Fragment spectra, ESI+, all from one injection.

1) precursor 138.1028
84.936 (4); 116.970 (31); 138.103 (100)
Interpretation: Tentative composition C7H12N3+. A better scan would help confirm this. Retention time: 597 s.

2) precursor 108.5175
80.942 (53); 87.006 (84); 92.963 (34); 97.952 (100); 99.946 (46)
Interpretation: Likely inorganic or metal-containing ion. A better scan would help confirm this. Retention time: 599 s.

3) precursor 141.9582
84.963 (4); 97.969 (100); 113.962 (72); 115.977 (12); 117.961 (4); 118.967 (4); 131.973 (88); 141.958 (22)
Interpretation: Likely inorganic or metal-containing ion. Retention time: 601 s.

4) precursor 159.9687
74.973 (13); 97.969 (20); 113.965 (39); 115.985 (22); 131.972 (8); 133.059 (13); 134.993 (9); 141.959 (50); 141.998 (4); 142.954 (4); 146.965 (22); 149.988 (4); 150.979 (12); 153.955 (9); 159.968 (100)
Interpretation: Tentative composition C4H2NO4S+. A better scan would help confirm this. Retention time: 601 s.

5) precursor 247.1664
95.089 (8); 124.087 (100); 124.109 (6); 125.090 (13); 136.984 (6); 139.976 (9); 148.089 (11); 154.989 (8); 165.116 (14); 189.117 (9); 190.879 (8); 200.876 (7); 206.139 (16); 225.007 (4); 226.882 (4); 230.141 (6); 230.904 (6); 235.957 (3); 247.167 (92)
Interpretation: The ion is C12H19N6+. A better scan would help confirm this. Retention time: 599 s.

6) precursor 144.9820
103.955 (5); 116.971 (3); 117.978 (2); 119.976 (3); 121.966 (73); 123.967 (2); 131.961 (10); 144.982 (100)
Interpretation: Likely inorganic or metal-containing ion. Retention time: 598 s.

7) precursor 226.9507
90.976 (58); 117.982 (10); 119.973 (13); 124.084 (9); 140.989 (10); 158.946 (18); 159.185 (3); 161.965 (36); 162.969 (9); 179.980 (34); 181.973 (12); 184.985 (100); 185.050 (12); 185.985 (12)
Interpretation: Likely inorganic or metal-containing ion. A better scan would help confirm this. Retention time: 597 s.

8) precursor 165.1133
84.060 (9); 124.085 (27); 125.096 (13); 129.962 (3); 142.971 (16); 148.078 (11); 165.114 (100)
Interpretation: Tentative composition C8H13N4+. A better scan would help confirm this. Retention time: 597 s.

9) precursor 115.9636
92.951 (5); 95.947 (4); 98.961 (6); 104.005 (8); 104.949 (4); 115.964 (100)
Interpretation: Likely inorganic or metal-containing ion. Retention time: 599 s.

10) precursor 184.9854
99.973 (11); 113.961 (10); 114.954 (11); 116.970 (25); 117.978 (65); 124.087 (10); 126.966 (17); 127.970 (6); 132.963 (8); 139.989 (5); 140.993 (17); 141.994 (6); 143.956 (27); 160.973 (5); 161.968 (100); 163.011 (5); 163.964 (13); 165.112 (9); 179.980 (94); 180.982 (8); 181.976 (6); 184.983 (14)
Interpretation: Likely inorganic or metal-containing ion. Retention time: 599 s.

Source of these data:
Species: Homo sapiens
MS platform: maXis
Preparation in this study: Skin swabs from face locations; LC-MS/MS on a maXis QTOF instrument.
Material: facial skin swab
Treatment: Colgate facial cleanser
Time: day 14, 24 hours after use
Study: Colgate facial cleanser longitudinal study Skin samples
